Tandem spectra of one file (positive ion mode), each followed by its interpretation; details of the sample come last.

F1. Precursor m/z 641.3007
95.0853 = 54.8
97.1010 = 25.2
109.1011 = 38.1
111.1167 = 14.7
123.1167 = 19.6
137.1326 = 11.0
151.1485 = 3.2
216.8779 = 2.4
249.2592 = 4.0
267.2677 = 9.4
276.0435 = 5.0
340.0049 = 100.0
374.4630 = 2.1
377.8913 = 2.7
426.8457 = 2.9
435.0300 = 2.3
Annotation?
By mass alone: 137.1326 C10H17+, 123.1167 C9H15+, 111.1167 C8H15+, 109.1011 C8H13+, 97.1010 C7H13+, 95.0853 C7H11+. No confident formula. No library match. Observed at 53.0 min.

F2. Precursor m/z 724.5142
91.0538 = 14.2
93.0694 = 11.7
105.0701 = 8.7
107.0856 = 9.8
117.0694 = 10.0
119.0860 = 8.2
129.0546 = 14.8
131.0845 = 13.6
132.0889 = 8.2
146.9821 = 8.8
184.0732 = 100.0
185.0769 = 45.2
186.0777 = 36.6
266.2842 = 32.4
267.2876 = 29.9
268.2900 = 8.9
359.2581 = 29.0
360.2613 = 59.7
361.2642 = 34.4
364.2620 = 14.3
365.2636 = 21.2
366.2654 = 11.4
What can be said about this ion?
Tentative composition C41H73NO7P+. The selected precursor is its M+2 isotope peak. Estimated probability 0.71. Observed at 53.3 min.

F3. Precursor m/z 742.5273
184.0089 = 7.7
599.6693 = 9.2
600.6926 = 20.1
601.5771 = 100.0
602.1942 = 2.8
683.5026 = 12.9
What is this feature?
Tentative composition C41H75NO8P+. The selected precursor is its M+2 isotope peak. Estimated probability 0.74. Observed at 53.6 min.

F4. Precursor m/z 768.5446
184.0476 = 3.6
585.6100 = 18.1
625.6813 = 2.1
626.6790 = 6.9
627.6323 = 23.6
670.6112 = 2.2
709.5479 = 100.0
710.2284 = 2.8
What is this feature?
Tentative composition C43H77NO8P+. The selected precursor is its M+2 isotope peak. Observed at 53.8 min.

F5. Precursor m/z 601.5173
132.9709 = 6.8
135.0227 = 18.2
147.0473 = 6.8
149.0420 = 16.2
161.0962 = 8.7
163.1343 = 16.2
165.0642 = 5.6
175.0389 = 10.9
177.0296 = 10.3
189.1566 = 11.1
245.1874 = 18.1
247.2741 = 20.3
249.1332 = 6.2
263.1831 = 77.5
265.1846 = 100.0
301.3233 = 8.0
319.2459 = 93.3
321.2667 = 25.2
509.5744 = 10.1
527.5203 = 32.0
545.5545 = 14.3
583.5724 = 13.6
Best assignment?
Tentative composition C39H69O4+. This scan alone may not settle the call. Observed at 54.4 min.

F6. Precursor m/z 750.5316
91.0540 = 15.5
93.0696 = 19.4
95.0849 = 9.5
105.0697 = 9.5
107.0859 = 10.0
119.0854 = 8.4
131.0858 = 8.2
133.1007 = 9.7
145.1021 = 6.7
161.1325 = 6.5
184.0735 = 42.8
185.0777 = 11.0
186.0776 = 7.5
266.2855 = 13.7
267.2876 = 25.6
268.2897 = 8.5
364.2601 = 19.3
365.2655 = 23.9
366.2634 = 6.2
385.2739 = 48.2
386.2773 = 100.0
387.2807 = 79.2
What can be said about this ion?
By mass alone: 161.1325 C12H17+, 133.1007 C10H13+, 131.0858 C10H11+, 119.0854 C9H11+, 107.0859 C8H11+, 105.0697 C8H9+, 95.0849 C7H11+, 93.0696 C7H9+, 91.0540 C7H7+. Possible markers: 91.0540 (benzyl or tropylium). No confident formula. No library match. Observed at 54.7 min.

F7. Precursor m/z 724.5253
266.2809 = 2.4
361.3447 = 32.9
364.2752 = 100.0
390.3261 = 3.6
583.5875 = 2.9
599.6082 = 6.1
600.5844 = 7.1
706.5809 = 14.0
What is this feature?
Tentative composition C41H75NO7P+. Likely class: Glycerophospholipids. This scan alone may not settle the call. Estimated probability 0.82. Observed at 55.0 min.

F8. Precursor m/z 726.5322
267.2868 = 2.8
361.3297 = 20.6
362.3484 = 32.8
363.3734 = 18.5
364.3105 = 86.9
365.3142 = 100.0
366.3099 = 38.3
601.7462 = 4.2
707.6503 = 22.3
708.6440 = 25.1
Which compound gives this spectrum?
Tentative composition C41H75NO7P+. The selected precursor is its M+2 isotope peak. Observed at 55.4 min.

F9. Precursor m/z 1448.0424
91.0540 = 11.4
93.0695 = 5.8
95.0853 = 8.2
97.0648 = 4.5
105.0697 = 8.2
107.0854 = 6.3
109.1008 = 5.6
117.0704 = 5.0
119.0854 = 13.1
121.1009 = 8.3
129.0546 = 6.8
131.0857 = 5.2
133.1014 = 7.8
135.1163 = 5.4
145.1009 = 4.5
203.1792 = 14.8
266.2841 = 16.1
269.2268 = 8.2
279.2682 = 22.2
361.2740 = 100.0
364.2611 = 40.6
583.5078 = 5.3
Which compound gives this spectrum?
Tentatively the lipid PE O-36:5 (C41H74NO7P, [2M+H]+). This ion alone may not settle the call. Estimated probability 0.50. Observed at 55.4 min.
Peak assignments: 364.2611 = C18H39NO4P+ | 361.2740 = C23H37O3+ | 279.2682 = C19H35O+ | 266.2841 = C18H36N+ | 203.1792 = C15H23+ | 145.1009 = C11H13+ | 135.1163 = C10H15+ | 133.1014 = C10H13+ | 131.0857 = C10H11+ | 129.0546 = C6H9O3+ | 121.1009 = C9H13+ | 119.0854 = C9H11+ | 117.0704 = C9H9+ | 109.1008 = C8H13+ | 107.0854 = C8H11+ | 105.0697 = C8H9+ | 97.0648 = C6H9O+ | 95.0853 = C7H11+ | 93.0695 = C7H9+ | 91.0540 = C7H7+

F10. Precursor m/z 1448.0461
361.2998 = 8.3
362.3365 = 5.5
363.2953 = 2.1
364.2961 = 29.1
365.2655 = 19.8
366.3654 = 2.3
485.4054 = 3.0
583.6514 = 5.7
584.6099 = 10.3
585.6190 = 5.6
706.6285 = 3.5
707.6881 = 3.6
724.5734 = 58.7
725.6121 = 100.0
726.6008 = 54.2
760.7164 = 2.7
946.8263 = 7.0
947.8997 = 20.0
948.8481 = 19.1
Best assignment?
Tentative composition C82H149N2O14P2+. This ion alone may not settle the call. Much of the strong signal is not assigned to this ion. Observed at 55.4 min.

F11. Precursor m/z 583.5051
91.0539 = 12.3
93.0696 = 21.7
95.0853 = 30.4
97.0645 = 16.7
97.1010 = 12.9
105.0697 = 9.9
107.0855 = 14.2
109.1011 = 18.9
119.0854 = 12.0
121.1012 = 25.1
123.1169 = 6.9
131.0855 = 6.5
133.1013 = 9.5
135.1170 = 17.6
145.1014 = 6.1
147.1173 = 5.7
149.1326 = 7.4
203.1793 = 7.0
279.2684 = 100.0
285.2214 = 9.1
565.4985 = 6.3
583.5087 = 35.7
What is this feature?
Tentative composition C39H67O3+. Estimated probability 0.51. Observed at 55.5 min.
Peak assignments: 583.5087 = precursor | 565.4985 = C39H65O2+ loss of H2O | 285.2214 = C20H29O+ | 279.2684 = C19H35O+ | 203.1793 = C15H23+ | 149.1326 = C11H17+ | 147.1173 = C11H15+ | 145.1014 = C11H13+ | 135.1170 = C10H15+ | 133.1013 = C10H13+ | 131.0855 = C10H11+ | 123.1169 = C9H15+ | 121.1012 = C9H13+ | 119.0854 = C9H11+ | 109.1011 = C8H13+ | 107.0855 = C8H11+ | 105.0697 = C8H9+ | 97.1010 = C7H13+ | 97.0645 = C6H9O+ | 95.0853 = C7H11+ | 93.0696 = C7H9+ | 91.0539 = C7H7+

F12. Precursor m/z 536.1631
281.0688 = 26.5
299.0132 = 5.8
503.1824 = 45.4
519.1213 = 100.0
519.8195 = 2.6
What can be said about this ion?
Likely siloxane background ion. This scan alone may not settle the call. Estimated probability 0.93. Observed at 55.5 min.

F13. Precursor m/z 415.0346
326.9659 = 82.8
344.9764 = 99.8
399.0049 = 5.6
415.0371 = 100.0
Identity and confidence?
Likely inorganic or metal-containing ion. Estimated probability 0.80. Observed at 55.6 min.

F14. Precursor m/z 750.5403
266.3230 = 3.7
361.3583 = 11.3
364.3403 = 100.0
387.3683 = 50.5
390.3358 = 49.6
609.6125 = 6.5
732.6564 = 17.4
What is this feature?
The ion is C43H77NO7P+. This scan alone may not settle the call. Much of the strong signal is not assigned to this ion. Observed at 55.7 min.

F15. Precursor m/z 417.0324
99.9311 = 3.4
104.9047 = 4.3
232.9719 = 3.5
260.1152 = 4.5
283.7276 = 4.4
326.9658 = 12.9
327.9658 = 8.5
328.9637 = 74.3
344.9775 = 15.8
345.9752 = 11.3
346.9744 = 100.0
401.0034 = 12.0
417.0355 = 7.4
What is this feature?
Likely inorganic or metal-containing ion. Estimated probability 0.80. Observed at 55.8 min.

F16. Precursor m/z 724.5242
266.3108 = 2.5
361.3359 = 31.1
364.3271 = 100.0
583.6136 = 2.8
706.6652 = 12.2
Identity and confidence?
Likely the lipid PE 36:3 (C41H76NO8P, [M+H-H2O]+). This scan alone may not settle the call. Estimated probability 0.75. Observed at 56.1 min.
Peak assignments: 361.3359 = C24H43NO+•

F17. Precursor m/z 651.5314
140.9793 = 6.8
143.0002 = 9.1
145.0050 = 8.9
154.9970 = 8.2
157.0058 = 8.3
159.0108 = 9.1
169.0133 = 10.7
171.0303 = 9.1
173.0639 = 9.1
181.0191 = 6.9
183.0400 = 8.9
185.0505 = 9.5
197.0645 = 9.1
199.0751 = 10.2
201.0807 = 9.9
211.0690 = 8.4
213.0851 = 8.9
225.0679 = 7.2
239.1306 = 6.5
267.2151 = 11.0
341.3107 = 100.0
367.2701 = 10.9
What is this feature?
The ion is C43H71O4+. This scan alone may not settle the call. Much of the strong signal is not assigned to this ion. Observed at 56.3 min.

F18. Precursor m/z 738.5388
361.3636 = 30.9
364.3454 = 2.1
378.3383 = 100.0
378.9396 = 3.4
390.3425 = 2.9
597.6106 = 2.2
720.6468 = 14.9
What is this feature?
The ion is C42H77NO7P+. Likely class: Glycerophospholipids. This scan alone may not settle the call. Estimated probability 0.98. Observed at 56.4 min.
Peak assignments: 378.3383 = C24H44NO2+

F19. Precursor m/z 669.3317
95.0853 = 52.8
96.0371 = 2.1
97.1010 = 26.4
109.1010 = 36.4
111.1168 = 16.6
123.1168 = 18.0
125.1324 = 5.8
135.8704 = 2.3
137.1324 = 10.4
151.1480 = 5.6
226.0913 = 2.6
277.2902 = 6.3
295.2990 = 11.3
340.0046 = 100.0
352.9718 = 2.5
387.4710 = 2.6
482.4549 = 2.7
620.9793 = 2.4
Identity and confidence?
By mass alone: 151.1480 C11H19+, 137.1324 C10H17+, 125.1324 C9H17+, 123.1168 C9H15+, 111.1168 C8H15+, 109.1010 C8H13+, 97.1010 C7H13+, 95.0853 C7H11+. No confident formula. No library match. Observed at 56.5 min.

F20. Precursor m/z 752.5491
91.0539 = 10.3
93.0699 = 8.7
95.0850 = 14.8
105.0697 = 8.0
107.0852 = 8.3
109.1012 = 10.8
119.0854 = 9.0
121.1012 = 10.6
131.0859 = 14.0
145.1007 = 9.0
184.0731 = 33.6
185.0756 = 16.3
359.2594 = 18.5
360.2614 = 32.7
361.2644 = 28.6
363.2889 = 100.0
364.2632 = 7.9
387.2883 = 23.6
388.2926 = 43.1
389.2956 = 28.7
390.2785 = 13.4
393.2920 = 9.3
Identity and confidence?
By mass alone: 145.1007 C11H13+, 131.0859 C10H11+, 121.1012 C9H13+, 119.0854 C9H11+, 109.1012 C8H13+, 107.0852 C8H11+, 105.0697 C8H9+, 95.0850 C7H11+, 93.0699 C7H9+, 91.0539 C7H7+. No confident formula. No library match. Observed at 56.8 min.

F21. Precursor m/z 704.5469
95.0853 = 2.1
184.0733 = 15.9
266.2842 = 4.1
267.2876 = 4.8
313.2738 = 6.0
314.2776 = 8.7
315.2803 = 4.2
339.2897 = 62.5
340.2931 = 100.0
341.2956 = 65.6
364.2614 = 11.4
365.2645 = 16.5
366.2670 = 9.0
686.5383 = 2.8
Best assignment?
Tentative composition C39H77NO7P+. The selected precursor is its M+2 isotope peak. Estimated probability 0.73. Observed at 57.7 min.

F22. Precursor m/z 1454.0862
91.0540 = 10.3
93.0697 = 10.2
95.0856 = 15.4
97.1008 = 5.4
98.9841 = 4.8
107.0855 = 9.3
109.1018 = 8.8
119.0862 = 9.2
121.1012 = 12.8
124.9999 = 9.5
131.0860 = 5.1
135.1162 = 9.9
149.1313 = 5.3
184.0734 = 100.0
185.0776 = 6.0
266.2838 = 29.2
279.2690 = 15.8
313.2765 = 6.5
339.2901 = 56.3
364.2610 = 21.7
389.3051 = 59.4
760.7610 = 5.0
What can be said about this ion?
By mass alone: 131.0860 C10H11+, 121.1012 C9H13+, 119.0862 C9H11+, 109.1018 C8H13+, 107.0855 C8H11+, 97.1008 C7H13+, 95.0856 C7H11+, 93.0697 C7H9+, 91.0540 C7H7+. No confident formula. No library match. Observed at 57.7 min.

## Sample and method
Organism: Homo sapiens
MS platform: LTQ Orbitrap Velos
This injection: method: lipidomics, positive mode; material: Calu-3 2B4 cells; treatment: mock infection; time: 0 hours
Project: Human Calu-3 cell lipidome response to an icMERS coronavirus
